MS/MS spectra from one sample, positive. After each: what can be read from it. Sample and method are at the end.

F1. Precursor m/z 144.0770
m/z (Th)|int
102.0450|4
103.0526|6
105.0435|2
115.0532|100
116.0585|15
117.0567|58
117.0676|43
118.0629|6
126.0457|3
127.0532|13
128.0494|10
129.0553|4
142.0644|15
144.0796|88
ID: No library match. No formula scored well. RT 2.0 min.

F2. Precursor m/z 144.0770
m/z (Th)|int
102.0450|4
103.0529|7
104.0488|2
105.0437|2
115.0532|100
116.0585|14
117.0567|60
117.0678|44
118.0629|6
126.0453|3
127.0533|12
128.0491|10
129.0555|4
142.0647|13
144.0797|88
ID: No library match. No formula scored well. RT 1.9 min.

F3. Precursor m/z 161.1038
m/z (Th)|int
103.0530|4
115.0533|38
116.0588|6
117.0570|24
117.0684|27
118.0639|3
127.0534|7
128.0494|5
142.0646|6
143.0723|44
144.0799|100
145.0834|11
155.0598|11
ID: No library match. No formula scored well. RT 1.8 min.

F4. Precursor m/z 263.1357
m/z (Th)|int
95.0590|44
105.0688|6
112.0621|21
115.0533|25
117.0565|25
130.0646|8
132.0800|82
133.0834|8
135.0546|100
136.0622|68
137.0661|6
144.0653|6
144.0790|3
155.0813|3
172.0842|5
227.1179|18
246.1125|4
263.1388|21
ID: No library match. No formula scored well. Fragments with one fitting formula: 105.0688 C8H9+, 95.0590 C5H7N2+. RT 2.6 min.

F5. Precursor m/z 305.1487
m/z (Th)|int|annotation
95.0474|4|
100.0742|4|C5H10NO+
105.0693|9|C8H9+
112.0768|4|
117.0687|13|C9H9+
120.0793|14|C8H10N+
121.0397|6|
122.0559|5|
132.0640|9|C5H10NO3+
134.9549|9|
136.0748|7|C8H10NO+
143.0732|4|
144.0800|100|
145.0841|10|
148.0723|4|
176.0973|5|
211.0956|8|C11H15O4+ loss of C5H6N2
213.1380|6|
ID: Ion C16H21N2O4+, likely [M+H]+ of C16H20N2O4; structure open. Class: Indoles and derivatives. Estimated probability 0.80. RT 2.0 min.

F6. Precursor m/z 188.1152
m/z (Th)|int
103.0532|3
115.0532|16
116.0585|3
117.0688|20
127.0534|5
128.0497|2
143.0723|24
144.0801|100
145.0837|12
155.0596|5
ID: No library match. No formula scored well. Fragments with one fitting formula: 117.0688 C9H9+. RT 2.6 min.

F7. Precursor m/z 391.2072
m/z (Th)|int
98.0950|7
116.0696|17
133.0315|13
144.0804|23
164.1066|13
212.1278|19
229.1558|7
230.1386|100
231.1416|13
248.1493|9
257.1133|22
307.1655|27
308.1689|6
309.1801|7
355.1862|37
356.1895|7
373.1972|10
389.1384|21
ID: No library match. No formula scored well. Losses from the precursor: 2 H2O to 355.1862. Fragments with one fitting formula: 116.0696 C5H10NO2+, 98.0950 C6H12N+. RT 1.8 min.

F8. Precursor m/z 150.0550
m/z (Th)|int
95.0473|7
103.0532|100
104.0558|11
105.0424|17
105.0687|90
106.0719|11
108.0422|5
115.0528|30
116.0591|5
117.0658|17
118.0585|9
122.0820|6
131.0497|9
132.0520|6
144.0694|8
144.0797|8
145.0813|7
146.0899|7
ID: Ion formula probably C8H8NO2+. A better scan would help confirm this. Much of the strong signal is not assigned to this ion. RT 1.9 min.

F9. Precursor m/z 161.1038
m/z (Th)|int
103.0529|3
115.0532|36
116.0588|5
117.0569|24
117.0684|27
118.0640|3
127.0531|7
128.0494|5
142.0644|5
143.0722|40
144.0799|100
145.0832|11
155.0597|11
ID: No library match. No formula scored well. RT 1.9 min.

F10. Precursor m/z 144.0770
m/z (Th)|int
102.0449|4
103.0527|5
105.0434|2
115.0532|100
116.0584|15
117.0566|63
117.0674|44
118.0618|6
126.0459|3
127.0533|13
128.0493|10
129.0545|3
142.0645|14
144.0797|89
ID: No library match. No formula scored well. RT 2.0 min.

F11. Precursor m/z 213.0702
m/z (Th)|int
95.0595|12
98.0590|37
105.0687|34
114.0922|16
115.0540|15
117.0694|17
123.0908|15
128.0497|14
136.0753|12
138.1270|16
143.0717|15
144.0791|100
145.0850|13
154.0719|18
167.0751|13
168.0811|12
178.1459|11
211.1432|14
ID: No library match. No formula scored well. Fragments with one fitting formula: 136.0753 C8H10NO+, 123.0908 C7H11N2+, 117.0694 C9H9+, 95.0595 C5H7N2+. RT 3.0 min.

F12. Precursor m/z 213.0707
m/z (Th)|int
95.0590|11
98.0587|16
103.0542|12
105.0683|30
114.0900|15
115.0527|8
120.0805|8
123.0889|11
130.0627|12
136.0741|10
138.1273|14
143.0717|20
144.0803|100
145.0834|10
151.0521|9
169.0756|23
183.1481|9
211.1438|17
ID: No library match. No formula scored well. Fragments with one fitting formula: 120.0805 C8H10N+, 115.0527 C9H7+, 103.0542 C8H7+. RT 3.0 min.

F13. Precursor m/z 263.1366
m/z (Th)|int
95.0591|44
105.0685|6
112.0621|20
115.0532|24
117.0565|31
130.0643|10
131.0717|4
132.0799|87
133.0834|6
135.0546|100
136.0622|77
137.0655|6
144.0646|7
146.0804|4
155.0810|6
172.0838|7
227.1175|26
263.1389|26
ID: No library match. Ranked ion formulas (unconfirmed): C14H19N2O3+ (score 0.80, explains 77%). If C14H19N2O3+: main product ions: 155.0810 C7H11N2O2+, 146.0804 C6H12NO3+, 144.0646 C6H10NO3+, 135.0546 C7H7N2O+, 132.0799 C9H10N+, 130.0643 C9H8N+, 115.0532 C9H7+, 105.0685 C8H9+, 95.0591 C5H7N2+. RT 2.5 min.

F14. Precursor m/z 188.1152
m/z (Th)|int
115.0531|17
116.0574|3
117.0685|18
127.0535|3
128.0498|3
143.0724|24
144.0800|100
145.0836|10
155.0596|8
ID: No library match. No formula scored well. Fragments with one fitting formula: 117.0685 C9H9+, 115.0531 C9H7+. RT 2.6 min.

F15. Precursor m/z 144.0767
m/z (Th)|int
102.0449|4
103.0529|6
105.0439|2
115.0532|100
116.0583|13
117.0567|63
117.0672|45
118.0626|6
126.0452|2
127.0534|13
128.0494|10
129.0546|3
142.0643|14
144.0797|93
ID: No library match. No formula scored well. RT 2.0 min.

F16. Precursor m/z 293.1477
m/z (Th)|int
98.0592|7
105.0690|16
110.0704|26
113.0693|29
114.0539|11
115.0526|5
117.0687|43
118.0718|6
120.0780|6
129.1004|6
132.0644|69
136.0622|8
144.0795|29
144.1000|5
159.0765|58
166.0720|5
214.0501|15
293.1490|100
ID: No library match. No formula scored well. Fragments with one fitting formula: 132.0644 C5H10NO3+, 117.0687 C9H9+, 115.0526 C9H7+, 114.0539 C5H8NO2+, 113.0693 C5H9N2O+, 105.0690 C8H9+, 98.0592 C5H8NO+. RT 1.8 min.

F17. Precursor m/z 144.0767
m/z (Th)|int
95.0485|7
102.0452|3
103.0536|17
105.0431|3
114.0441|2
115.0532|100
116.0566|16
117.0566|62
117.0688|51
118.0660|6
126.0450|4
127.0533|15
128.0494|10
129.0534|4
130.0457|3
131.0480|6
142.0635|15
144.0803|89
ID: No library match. No formula scored well. RT 2.7 min.

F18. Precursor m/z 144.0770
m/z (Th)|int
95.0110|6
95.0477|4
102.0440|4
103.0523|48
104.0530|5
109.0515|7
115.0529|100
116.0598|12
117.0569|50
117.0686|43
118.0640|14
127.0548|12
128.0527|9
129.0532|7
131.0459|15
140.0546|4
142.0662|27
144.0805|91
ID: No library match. No formula scored well. RT 2.6 min.

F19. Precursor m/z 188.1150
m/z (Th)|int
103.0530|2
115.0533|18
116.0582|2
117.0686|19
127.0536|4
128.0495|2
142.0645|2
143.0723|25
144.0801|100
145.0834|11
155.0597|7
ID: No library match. No formula scored well. Fragments with one fitting formula: 117.0686 C9H9+. RT 2.6 min.

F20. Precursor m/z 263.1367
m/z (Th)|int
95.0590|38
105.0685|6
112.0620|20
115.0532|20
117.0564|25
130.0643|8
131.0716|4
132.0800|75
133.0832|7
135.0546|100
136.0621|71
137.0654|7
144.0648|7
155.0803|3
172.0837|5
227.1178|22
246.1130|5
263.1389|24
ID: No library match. Ranked ion formulas (unconfirmed): C14H19N2O3+ (score 0.83, explains 79%). If C14H19N2O3+: fragment formulas: 144.0648 C6H10NO3+, 135.0546 C7H7N2O+, 132.0800 C9H10N+, 130.0643 C9H8N+, 115.0532 C9H7+, 105.0685 C8H9+, 95.0590 C5H7N2+. RT 2.7 min.

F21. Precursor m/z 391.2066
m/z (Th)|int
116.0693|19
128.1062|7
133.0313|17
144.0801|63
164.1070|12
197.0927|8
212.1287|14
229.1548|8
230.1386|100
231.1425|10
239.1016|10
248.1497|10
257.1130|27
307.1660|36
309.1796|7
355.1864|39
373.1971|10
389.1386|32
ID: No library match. No formula scored well. Fragments with one fitting formula: 128.1062 C7H14NO+, 116.0693 C5H10NO2+. RT 2.0 min.

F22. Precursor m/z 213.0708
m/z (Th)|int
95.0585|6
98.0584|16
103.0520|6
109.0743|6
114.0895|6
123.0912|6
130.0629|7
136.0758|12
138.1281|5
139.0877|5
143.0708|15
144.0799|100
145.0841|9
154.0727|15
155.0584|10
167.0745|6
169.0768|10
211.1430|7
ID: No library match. No formula scored well. RT 3.0 min.

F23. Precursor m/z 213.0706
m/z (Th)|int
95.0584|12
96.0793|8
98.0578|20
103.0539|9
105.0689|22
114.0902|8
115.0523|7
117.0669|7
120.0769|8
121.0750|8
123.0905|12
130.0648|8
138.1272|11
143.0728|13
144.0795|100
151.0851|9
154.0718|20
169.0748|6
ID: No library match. No formula scored well. Fragments with one fitting formula: 103.0539 C8H7+. RT 3.0 min.

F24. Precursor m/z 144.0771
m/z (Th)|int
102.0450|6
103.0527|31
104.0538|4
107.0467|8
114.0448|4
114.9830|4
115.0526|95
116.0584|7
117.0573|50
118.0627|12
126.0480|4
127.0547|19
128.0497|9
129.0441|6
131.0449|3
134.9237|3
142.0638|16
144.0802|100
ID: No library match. No formula scored well. Fragments with one fitting formula: 115.0526 C9H7+. RT 2.6 min.

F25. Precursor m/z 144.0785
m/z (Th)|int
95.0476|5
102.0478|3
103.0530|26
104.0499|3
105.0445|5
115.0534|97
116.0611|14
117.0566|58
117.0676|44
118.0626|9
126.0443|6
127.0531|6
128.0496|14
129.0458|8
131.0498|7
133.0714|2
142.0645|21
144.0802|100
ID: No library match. No formula scored well. Losses from the precursor: HCN to 117.0676. Fragments with one fitting formula: 142.0645 C10H8N+, 127.0531 C10H7+, 115.0534 C9H7+, 103.0530 C8H7+. RT 3.0 min.

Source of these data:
Species: Photorhabdus or Xenorhabdus
Instrument: impact
Preparation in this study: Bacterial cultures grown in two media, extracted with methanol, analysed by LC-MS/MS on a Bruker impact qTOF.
Material: bacterial culture extract
Extract: methanol
Method: Bruker impact qTOF LC-MS/MS
Dataset: PhotoXeno Thai screen
